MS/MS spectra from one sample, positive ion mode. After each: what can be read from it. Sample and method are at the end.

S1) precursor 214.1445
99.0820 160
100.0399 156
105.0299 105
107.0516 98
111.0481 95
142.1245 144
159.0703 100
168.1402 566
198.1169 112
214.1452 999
Composition C11H20NO3+; not identified further. May be an in-source fragment. RT 2.8 min.

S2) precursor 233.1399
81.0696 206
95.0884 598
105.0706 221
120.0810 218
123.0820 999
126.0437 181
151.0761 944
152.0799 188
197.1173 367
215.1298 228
Losses from the precursor: H2O to 215.1298, 2 H2O to 197.1173. Small ions: 120.0810 C8H10N+, 81.0696 C6H9+. Commonly read as 120.0810 (phenylalanine immonium), though other structures fit. RT 3.0 min.

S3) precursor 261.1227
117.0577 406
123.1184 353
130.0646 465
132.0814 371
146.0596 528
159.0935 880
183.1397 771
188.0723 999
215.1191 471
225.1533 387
C14H17N2O3+; most likely C14H16N2O3 as [M+H]+. No structure assigned. RT 3.0 min.

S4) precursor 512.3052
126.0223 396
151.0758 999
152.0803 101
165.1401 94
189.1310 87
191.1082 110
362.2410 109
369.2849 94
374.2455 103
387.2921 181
C27H46NO6S+; most likely C27H45NO6S as [M+H]+. No structure assigned. RT 5.0 min.
Ranked candidates for C27H45NO6S [M+H]+: 0.17 Cc1c(O)cc2c(c1C)OC(C)(CCCC(C)CCCC(C)CCC(=O)NCCS(=O)(=O)O)CC2 (in silico); 0.83 not listed

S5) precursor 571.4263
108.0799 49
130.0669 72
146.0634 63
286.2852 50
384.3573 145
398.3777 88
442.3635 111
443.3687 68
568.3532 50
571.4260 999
Not annotated. RT 7.0 min.

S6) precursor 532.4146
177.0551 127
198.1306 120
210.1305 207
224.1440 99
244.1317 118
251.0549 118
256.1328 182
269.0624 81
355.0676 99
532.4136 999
Not annotated. RT 7.2 min.

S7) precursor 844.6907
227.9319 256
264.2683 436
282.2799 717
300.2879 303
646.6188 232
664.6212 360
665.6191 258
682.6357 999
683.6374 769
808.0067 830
Losses from the precursor: C6H10O5 to 682.6357. Likely the lipid HexCer 42:1;O4 (C48H93NO10, [M+H]+). RT 7.9 min.

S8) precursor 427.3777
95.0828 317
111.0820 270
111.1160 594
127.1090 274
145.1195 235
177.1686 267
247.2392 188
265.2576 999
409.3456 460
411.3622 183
Small ions: 111.1160 C8H15+. RT 8.5 min.

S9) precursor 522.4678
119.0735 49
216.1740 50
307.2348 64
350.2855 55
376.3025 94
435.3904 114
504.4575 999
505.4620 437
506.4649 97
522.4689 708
Losses from the precursor: H2O to 504.4575. Best ion formula, uncertain: C36H60NO+. RT 8.5 min.

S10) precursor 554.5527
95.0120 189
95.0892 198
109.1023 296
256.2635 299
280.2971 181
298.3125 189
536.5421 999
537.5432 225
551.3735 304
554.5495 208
Losses from the precursor: H2O to 536.5421. Best ion formula, uncertain: C35H72NO3+. RT 8.6 min.

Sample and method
Organism: Homo sapiens
Mass spectrometer: maXis
Preparation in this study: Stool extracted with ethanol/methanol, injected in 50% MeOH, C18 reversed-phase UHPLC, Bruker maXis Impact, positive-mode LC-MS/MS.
Extract: ethanol extraction
Material: stool
Recent antibiotic use: <1 month
Study: CMI - UVA Fecal Metabolomics 10.11.2018
Keywords: CMI, GNPS, Fecal, Metabolomics
MassIVE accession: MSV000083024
